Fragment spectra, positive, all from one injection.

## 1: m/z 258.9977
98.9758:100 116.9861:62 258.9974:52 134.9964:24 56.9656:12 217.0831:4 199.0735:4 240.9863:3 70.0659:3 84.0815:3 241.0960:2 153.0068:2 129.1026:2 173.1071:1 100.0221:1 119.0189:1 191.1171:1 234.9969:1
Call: Reads as inorganic or metal-containing ion. Collision energy 27.5.

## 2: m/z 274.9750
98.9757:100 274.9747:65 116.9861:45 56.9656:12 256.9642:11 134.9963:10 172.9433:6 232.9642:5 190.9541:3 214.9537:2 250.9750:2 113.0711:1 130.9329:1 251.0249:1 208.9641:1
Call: Reads as inorganic or metal-containing ion. Collision energy 27.5.

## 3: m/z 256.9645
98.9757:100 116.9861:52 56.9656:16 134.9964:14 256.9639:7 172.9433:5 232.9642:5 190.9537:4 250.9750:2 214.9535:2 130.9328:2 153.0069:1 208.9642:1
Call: Reads as inorganic or metal-containing ion. Collision energy 27.5.

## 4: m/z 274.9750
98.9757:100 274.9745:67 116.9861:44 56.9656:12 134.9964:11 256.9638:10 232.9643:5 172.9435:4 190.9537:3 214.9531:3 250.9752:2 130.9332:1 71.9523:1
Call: Reads as inorganic or metal-containing ion. Collision energy 27.5.

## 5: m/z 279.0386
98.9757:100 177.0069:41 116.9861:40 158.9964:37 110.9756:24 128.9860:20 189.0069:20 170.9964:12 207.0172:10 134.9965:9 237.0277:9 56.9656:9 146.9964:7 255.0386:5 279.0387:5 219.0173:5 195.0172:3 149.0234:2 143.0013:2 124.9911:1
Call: Reads as calcium adduct ion (CaC8H15O8+). Collision energy 27.5.

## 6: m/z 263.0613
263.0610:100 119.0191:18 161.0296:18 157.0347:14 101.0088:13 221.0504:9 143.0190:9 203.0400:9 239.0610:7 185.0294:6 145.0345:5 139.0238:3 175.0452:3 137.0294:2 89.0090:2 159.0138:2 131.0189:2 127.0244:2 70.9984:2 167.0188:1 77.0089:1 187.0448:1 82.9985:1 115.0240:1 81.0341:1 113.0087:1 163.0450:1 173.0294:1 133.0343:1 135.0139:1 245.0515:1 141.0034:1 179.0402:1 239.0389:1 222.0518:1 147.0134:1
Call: Precursor loses C2H2O to 221.0504, C2H4O2 to 203.0400, C5H8O4 to 131.0189, C6H10O5 to 101.0088. No confident formula. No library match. Collision energy 27.5.

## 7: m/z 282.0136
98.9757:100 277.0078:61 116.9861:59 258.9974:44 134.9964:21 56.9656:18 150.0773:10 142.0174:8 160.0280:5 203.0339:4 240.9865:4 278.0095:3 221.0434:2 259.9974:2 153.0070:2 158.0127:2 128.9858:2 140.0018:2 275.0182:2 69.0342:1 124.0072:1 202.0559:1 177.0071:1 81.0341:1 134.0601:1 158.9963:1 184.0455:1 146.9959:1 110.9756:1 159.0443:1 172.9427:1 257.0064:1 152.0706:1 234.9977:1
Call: Reads as calcium adduct ion (CaC6H12NO9+). Collision energy 27.5.

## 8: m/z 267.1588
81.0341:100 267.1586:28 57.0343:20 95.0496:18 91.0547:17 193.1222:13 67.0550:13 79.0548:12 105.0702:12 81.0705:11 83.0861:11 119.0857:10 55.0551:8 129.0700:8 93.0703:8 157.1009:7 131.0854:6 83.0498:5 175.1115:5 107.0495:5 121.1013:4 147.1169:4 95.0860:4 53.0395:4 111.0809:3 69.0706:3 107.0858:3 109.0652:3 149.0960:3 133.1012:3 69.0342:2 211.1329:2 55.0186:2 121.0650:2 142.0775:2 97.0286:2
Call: Likely formula C15H22O4 ([M+H]+, ion C15H23O4+). Collision energy 27.5.
Peak assignments: m/z 55.0551 C4H7+; m/z 57.0343 C3H5O+; m/z 67.0550 C5H7+; m/z 79.0548 C6H7+; m/z 81.0341 C5H5O+; m/z 81.0705 C6H9+; m/z 83.0498 C5H7O+; m/z 83.0861 C6H11+; m/z 91.0547 C7H7+; m/z 93.0703 C7H9+; m/z 95.0496 C6H7O+; m/z 105.0702 C8H9+; m/z 107.0495 C7H7O+; m/z 119.0857 C9H11+; m/z 121.1013 C9H13+; m/z 129.0700 C10H9+; m/z 131.0854 C10H11+; m/z 147.1169 C11H15+; m/z 157.1009 C12H13+; m/z 175.1115 C12H15O+ (loss of C3H8O3); m/z 193.1222 C12H17O2+ (loss of C3H6O2); m/z 267.1586 precursor
Ranked candidates for C15H22O4 [M+H]+: 14% O=C(CCCCCCCc1ccco1)OCC1CO1 (in silico); 86% something else

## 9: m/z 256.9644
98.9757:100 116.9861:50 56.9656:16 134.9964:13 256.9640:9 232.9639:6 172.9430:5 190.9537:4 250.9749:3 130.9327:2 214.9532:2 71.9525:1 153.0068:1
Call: Reads as inorganic or metal-containing ion. Collision energy 27.5.

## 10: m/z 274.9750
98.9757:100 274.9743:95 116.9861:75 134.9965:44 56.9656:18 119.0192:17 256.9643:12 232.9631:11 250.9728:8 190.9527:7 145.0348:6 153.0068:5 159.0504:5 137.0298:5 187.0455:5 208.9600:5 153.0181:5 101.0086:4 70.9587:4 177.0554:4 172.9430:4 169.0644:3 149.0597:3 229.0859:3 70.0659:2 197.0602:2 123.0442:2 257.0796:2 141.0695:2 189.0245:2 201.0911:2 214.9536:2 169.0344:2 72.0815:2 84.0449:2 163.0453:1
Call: Reads as inorganic or metal-containing ion. Collision energy 27.5.

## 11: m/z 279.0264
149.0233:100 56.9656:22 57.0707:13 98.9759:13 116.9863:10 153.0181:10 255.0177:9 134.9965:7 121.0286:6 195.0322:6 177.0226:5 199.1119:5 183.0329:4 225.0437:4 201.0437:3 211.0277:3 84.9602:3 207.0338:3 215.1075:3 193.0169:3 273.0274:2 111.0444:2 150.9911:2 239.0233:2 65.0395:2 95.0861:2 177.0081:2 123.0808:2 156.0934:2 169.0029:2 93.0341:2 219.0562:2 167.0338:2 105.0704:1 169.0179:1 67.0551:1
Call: Reads as calcium adduct ion (CaC4H16N2O7Cl+). Collision energy 27.5.

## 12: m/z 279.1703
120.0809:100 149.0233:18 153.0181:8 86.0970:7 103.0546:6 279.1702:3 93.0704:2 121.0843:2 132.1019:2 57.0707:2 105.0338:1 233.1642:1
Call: Tentatively H-Ile-Phe, CCC(C)C(N)C(=O)NC(Cc1ccccc1)C(=O)O or a related isomer (C15H22N2O3, [M+H]+). Class: Carboxylic acids and derivatives. Collision energy 27.5.
Peak assignments: m/z 86.0970 C5H12N+; m/z 103.0546 C8H7+; m/z 120.0809 C8H10N+; m/z 149.0233 C8H5O3+; m/z 279.1702 precursor
Ranked candidates for C15H22N2O3 [M+H]+: 12% H-Leu-Phe-OH, CC(C)CC(N)C(=O)NC(Cc1ccccc1)C(=O)O; 6% H-Phe-Leu-OH, CC(C)CC(NC(=O)C(N)Cc1ccccc1)C(=O)O; 5% H-Ile-Phe, CCC(C)C(N)C(=O)NC(Cc1ccccc1)C(=O)O; 3% Phenylalanylisoleucine, CCC(C)C(NC(=O)C(N)Cc1ccccc1)C(=O)O; 74% something else

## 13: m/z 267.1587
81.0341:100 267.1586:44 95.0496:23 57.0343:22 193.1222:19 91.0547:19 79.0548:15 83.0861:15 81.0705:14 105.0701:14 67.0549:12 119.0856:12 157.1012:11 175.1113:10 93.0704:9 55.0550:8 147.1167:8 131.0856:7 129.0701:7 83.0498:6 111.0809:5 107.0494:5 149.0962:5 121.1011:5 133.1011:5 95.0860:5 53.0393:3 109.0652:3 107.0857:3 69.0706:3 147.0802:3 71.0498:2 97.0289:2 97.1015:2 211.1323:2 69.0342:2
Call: Likely formula C15H22O4 ([M+H]+, ion C15H23O4+). Collision energy 27.5.
Peak assignments: m/z 55.0550 C4H7+; m/z 57.0343 C3H5O+; m/z 67.0549 C5H7+; m/z 79.0548 C6H7+; m/z 81.0341 C5H5O+; m/z 81.0705 C6H9+; m/z 83.0498 C5H7O+; m/z 83.0861 C6H11+; m/z 91.0547 C7H7+; m/z 93.0704 C7H9+; m/z 95.0496 C6H7O+; m/z 95.0860 C7H11+; m/z 105.0701 C8H9+; m/z 107.0494 C7H7O+; m/z 111.0809 C7H11O+; m/z 119.0856 C9H11+; m/z 121.1011 C9H13+; m/z 129.0701 C10H9+; m/z 131.0856 C10H11+; m/z 133.1011 C10H13+; m/z 147.1167 C11H15+; m/z 149.0962 C10H13O+; m/z 157.1012 C12H13+; m/z 175.1113 C12H15O+ (loss of C3H8O3); m/z 193.1222 C12H17O2+ (loss of C3H6O2); m/z 267.1586 precursor
Ranked candidates for C15H22O4 [M+H]+: 14% O=C(CCCCCCCc1ccco1)OCC1CO1 (in silico); 86% something else

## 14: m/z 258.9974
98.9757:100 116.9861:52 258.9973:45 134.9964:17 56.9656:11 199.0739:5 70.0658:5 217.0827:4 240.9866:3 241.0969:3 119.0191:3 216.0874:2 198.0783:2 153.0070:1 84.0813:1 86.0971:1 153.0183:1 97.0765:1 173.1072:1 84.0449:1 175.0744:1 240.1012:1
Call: Reads as inorganic or metal-containing ion. Collision energy 27.5.

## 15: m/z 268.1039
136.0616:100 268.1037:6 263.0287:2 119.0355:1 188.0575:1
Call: Tentatively Adenosine, Nc1ncnc2c1ncn2C1OC(CO)C(O)C1O or a related isomer (C10H13N5O4, [M+H]+). Collision energy 27.5.
Peak assignments: m/z 136.0616 C5H6N5+; m/z 268.1037 precursor
Ranked candidates for C10H13N5O4 [M+H]+: 37% Adenosine, Nc1ncnc2c1ncn2C1OC(CO)C(O)C1O; 4% 2-(hydroxymethyl)-5-(2-imino-1H-purin-9-yl)oxolane-3,4-diol, N=c1nc2c(c[nH]1)ncn2C1OC(CO)C(O)C1O; 59% something else

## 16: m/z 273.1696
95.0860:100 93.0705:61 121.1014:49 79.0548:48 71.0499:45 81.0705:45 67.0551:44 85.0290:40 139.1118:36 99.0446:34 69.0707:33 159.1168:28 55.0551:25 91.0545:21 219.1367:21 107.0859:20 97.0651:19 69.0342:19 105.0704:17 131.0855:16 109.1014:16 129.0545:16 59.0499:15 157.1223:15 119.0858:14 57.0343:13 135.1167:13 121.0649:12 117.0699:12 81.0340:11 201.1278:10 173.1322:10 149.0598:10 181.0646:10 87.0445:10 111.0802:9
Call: Likely formula C14H24O5 ([M+H]+, ion C14H25O5+). Collision energy 27.5.
Peak assignments: m/z 55.0551 C4H7+; m/z 57.0343 C3H5O+; m/z 59.0499 C3H7O+; m/z 67.0551 C5H7+; m/z 69.0342 C4H5O+; m/z 69.0707 C5H9+; m/z 71.0499 C4H7O+; m/z 79.0548 C6H7+; m/z 81.0340 C5H5O+; m/z 81.0705 C6H9+; m/z 85.0290 C4H5O2+; m/z 87.0445 C4H7O2+; m/z 91.0545 C7H7+; m/z 93.0705 C7H9+; m/z 95.0860 C7H11+; m/z 97.0651 C6H9O+; m/z 99.0446 C5H7O2+; m/z 105.0704 C8H9+; m/z 107.0859 C8H11+; m/z 109.1014 C8H13+; m/z 111.0802 C7H11O+; m/z 117.0699 C9H9+; m/z 119.0858 C9H11+; m/z 121.0649 C8H9O+; m/z 121.1014 C9H13+; m/z 129.0545 C6H9O3+; m/z 131.0855 C10H11+; m/z 135.1167 C10H15+; m/z 139.1118 C9H15O+; m/z 149.0598 C9H9O2+; m/z 157.1223 C9H17O2+; m/z 159.1168 C12H15+; m/z 173.1322 C13H17+; m/z 201.1278 C14H17O+ (loss of H8O4)

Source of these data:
Organism listed for the study: Stachyurus yunnanensis
Acquired on: Q Exactive
Project: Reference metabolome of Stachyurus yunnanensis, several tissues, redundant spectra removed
